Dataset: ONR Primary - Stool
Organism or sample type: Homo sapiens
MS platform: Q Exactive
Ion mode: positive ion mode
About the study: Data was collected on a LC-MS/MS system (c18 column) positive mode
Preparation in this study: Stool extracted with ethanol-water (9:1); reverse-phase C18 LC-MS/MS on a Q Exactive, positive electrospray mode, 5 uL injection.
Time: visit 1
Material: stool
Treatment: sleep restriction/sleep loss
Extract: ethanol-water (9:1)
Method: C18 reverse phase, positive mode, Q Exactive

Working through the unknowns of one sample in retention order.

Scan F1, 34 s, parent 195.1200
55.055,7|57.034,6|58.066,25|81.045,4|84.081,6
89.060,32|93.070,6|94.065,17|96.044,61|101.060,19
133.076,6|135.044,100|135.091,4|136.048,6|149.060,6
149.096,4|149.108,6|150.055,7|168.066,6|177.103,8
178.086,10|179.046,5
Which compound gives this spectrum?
Fragments with one fitting formula: 93.070 C7H9+, 84.081 C5H10N+, 55.055 C4H7+. Formula: undetermined. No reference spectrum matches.

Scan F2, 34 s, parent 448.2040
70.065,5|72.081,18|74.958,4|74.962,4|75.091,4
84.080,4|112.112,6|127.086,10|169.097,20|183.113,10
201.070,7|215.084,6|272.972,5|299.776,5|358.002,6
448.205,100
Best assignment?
Fragments with one fitting formula: 169.097 C8H13N2O2+, 127.086 C6H11N2O+, 112.112 C7H14N+, 75.091 C3H11N2+, 72.081 C4H10N+, 70.065 C4H8N+. Possible markers: 70.065 (proline immonium). Formula: undetermined. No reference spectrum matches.

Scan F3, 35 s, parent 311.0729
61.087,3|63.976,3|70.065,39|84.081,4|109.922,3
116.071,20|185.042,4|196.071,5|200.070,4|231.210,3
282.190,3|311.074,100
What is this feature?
Fragments with one fitting formula: 84.081 C5H10N+, 70.065 C4H8N+. Possible markers: 70.065 (proline immonium). Formula: undetermined. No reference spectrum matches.

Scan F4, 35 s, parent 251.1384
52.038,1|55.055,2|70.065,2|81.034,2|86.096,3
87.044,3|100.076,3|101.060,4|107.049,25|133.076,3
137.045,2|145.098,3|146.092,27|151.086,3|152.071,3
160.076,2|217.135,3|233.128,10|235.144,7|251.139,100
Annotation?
Best ion formula, uncertain: C13H19N2O3+. (p = 0.81).
Peak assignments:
  55.055 C4H7+ (loss of C9H12N2O3)
  70.065 C4H8N+ (loss of C9H11NO3)
  81.034 C5H5O+ (loss of C8H14N2O2)
  86.096 C5H12N+ (loss of C8H7NO3)
  87.044 C4H7O2+ (loss of C9H12N2O)
  100.076 C5H10NO+ (loss of C8H9NO2)
  101.060 C5H9O2+ (loss of C8H10N2O)
  107.049 C7H7O+ (loss of C6H12N2O2)
  133.076 C8H9N2+ (loss of C5H10O3)
  145.098 C6H13N2O2+ (loss of C7H6O)
  151.086 C8H11N2O+ (loss of C5H8O2)
  152.071 C8H10NO2+ (loss of C5H9NO)
  160.076 C10H10NO+ (loss of C3H9NO2)
  233.128 C13H17N2O2+ (loss of H2O)
  251.139 C13H19N2O3+ precursor

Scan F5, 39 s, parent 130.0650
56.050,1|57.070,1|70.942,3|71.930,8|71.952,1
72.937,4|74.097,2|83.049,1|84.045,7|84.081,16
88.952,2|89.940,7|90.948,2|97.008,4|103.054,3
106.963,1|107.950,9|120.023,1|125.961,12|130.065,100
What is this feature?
Best ion formula, uncertain: C9H8N+. This ion alone may not settle the call.

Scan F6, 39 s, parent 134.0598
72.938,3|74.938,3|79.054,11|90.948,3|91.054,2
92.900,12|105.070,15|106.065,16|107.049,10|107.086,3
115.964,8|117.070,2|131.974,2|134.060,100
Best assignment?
The ion is C8H8NO+.

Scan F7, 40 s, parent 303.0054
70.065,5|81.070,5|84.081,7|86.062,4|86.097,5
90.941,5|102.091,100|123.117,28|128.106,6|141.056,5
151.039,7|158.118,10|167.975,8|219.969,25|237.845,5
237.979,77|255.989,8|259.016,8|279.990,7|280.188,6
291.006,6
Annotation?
Fragments with one fitting formula: 102.091 C5H12NO+, 86.097 C5H12N+, 84.081 C5H10N+, 81.070 C6H9+, 70.065 C4H8N+. Formula: undetermined. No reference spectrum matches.

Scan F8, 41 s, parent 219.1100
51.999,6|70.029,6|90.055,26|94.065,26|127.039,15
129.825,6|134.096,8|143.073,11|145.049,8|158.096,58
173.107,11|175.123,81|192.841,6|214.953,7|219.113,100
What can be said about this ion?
Ion C12H15N2O2+, likely [M+H]+ of C12H14N2O2; structure open. (p = 0.87).
Peak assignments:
  70.029 C3H4NO+ (loss of C9H11NO)
  90.055 C3H8NO2+ (loss of C9H7N)
  94.065 C6H8N+ (loss of C6H7NO2)
  134.096 C9H12N+ (loss of C3H3NO2)
  143.073 C10H9N+•
  158.096 C11H12N+ (loss of CH3NO2)
  173.107 C11H13N2+ (loss of CH2O2)
  175.123 C11H15N2+ (loss of CO2)
  219.113 C12H15N2O2+ precursor

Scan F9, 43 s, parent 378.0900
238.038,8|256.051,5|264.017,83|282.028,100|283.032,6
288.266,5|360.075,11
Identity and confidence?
Formula: undetermined. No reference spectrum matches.

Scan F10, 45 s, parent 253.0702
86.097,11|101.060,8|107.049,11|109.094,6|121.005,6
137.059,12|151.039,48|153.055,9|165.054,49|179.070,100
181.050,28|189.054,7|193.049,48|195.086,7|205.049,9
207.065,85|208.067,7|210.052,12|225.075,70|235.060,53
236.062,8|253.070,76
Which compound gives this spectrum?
Losses from the precursor: H2O to 235.060, CO to 225.075, CH2O2 to 207.065, C2H2O3 to 179.070. Fragments with one fitting formula: 153.055 C8H9O3+, 107.049 C7H7O+, 101.060 C5H9O2+. Formula: undetermined. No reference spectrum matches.

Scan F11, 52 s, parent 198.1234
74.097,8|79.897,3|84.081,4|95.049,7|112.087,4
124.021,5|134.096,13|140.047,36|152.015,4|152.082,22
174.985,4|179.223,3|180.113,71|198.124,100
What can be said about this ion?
Ion C9H16N3O2+, likely [M+H]+ of C9H15N3O2; structure open. (p = 0.77).
Peak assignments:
  74.097 C4H12N+ (loss of C5H4N2O2)
  84.081 C5H10N+ (loss of C4H6N2O2)
  95.049 C6H7O+ (loss of C3H9N3O)
  112.087 C5H10N3+ (loss of C4H6O2)
  152.082 C7H10N3O+ (loss of C2H6O)
  180.113 C9H14N3O+ (loss of H2O)
  198.124 C9H16N3O2+ precursor

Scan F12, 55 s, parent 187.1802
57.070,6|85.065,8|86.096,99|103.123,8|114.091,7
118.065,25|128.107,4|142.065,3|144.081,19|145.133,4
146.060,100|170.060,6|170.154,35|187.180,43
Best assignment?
Ion C10H23N2O+, likely [M+H]+ of C10H22N2O; structure open.

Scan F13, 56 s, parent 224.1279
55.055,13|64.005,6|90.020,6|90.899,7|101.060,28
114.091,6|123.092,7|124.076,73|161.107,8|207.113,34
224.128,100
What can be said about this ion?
Best ion formula, uncertain: C12H18NO3+. This ion alone may not settle the call. (p = 0.75).
Peak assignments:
  55.055 C4H7+ (loss of C8H11NO3)
  101.060 C5H9O2+ (loss of C7H9NO)
  114.091 C6H12NO+ (loss of C6H6O2)
  124.076 C7H10NO+ (loss of C5H8O2)
  224.128 C12H18NO3+ precursor

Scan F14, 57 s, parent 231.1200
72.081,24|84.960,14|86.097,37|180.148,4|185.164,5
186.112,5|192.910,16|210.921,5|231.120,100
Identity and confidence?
Fragments with one fitting formula: 86.097 C5H12N+, 72.081 C4H10N+. Possible markers: 86.097 (leucine or isoleucine immonium). Formula: undetermined. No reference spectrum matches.

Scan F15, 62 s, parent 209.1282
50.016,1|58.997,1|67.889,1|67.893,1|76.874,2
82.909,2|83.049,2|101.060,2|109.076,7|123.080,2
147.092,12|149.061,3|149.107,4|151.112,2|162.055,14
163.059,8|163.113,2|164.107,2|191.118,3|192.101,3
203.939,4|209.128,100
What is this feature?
Best ion formula, uncertain: C11H17N2O2+. (p = 0.74).
Peak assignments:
  83.049 C5H7O+ (loss of C6H10N2O)
  101.060 C5H9O2+ (loss of C6H8N2)
  109.076 C6H9N2+ (loss of C5H8O2)
  123.080 C8H11O+ (loss of C3H6N2O)
  147.092 C9H11N2+ (loss of C2H6O2)
  149.061 C9H9O2+ (loss of C2H8N2)
  149.107 C9H13N2+ (loss of C2H4O2)
  151.112 C10H15O+ (loss of CH2N2O)
  164.107 C10H14NO+ (loss of CH3NO)
  191.118 C11H15N2O+ (loss of H2O)
  192.101 C11H14NO2+ (loss of NH3)
  209.128 C11H17N2O2+ precursor

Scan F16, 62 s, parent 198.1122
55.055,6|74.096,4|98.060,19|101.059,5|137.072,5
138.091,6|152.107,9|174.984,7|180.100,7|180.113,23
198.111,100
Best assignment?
Losses from the precursor: CH2O2 to 152.107, C2H4O2 to 138.091. Fragments with one fitting formula: 152.107 C9H14NO+, 101.059 C5H9O2+, 98.060 C5H8NO+, 74.096 C4H12N+. Formula: undetermined. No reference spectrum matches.

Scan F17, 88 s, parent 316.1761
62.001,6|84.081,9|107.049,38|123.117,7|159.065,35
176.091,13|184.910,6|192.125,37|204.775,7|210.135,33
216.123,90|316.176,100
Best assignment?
Fragments with one fitting formula: 159.065 C7H11O4+, 123.117 C9H15+, 107.049 C7H7O+, 84.081 C5H10N+. Formula: undetermined. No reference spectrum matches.

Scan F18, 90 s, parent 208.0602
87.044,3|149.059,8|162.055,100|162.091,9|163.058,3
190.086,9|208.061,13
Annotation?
Ion C10H10NO4+, likely [M+H]+ of C10H9NO4; structure open. (p = 0.88).
Peak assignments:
  149.059 C9H9O2+ (loss of CHNO2)
  162.055 C9H8NO2+ (loss of CH2O2)
  208.061 C10H10NO4+ precursor

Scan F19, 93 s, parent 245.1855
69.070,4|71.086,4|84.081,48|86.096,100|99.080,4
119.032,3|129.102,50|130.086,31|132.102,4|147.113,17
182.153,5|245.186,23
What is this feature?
Tentatively Leucylleucine, CC(C)CC(N)C(=O)NC(CC(C)C)C(=O)O or a related isomer (C12H24N2O3, [M+H]+). Likely class: Carboxylic acids and derivatives. (p = 0.68).
Peak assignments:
  69.070 C5H9+ (loss of C7H16N2O3)
  84.081 C5H10N+ (loss of C7H15NO3)
  86.096 C5H12N+ (loss of C7H13NO3)
  129.102 C6H13N2O+ (loss of C6H12O2)
  130.086 C6H12NO2+ (loss of C6H13NO)
  147.113 C6H15N2O2+ (loss of C6H10O)
  182.153 C11H20NO+ (loss of CH5NO2)
  245.186 C12H25N2O3+ precursor
Ranked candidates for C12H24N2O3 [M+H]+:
  Leucylleucine, CC(C)CC(N)C(=O)NC(CC(C)C)C(=O)O: 12%
  Isoleucylisoleucine, CCC(C)C(N)C(=O)NC(C(=O)O)C(C)CC: 6%
  H-Leu-Ile-OH, CCC(C)C(NC(=O)C(N)CC(C)C)C(=O)O: 6%
  H-Ile-Leu-OH, CCC(C)C(N)C(=O)NC(CC(C)C)C(=O)O: 3%
  something else: 73%

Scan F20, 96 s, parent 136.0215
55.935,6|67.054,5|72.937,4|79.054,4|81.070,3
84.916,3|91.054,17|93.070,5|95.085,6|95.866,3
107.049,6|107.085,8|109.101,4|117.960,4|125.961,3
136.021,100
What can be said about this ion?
Formula: undetermined. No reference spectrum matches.

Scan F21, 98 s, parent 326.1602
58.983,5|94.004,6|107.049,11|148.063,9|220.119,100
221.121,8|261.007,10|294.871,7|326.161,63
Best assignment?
Best ion formula, uncertain: C17H20N5O2+. (p = 0.67).
Peak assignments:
  94.004 C3N3O+
  107.049 C7H7O+
  220.119 C10H14N5O+ (loss of C7H6O)
  326.161 C17H20N5O2+ precursor
Ranked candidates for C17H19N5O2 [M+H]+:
  4-[[[9-(oxan-2-yl)purin-6-yl]amino]methyl]phenol, Oc1ccc(CNc2ncnc3c2ncn3C2CCCCO2)cc1: 43%
  2-[[[9-(oxan-2-yl)purin-6-yl]amino]methyl]phenol, Oc1ccccc1CNc1ncnc2c1ncn2C1CCCCO1: 3%
  something else: 54%

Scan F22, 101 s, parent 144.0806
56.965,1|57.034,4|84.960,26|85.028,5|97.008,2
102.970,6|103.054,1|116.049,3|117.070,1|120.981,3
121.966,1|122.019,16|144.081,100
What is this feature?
Best ion formula, uncertain: C10H10N+. This spectrum alone may not be enough to confirm it.
